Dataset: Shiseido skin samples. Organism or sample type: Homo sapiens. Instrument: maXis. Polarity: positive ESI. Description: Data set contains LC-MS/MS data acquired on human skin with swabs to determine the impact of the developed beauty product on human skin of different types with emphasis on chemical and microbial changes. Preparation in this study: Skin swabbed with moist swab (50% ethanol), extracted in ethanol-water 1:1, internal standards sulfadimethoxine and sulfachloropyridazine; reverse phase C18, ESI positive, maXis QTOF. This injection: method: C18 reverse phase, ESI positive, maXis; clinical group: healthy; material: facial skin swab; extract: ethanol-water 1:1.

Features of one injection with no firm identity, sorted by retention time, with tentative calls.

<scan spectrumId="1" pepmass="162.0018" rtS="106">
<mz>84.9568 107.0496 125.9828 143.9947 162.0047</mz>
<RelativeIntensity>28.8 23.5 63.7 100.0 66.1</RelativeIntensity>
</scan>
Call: Reads as inorganic or metal-containing ion. Confidence 0.80.

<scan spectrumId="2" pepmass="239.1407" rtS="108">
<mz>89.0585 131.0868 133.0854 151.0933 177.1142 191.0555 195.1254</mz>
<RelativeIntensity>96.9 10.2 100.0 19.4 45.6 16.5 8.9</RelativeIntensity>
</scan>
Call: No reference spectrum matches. Candidate ion formulas, none certain: C10H24O4P+ (72% of fragment height); C12H19N2O3+ (79% of fragment height). Fragments with one fitting formula: 89.0585 C4H9O2+. Possible markers: 89.0585 (polyethylene glycol unit).

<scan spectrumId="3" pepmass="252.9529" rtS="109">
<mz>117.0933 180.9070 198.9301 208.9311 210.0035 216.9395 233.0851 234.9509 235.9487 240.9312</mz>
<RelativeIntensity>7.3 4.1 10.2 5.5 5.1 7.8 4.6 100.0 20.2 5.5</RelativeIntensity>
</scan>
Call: Reads as inorganic or metal-containing ion. Confidence 0.80.
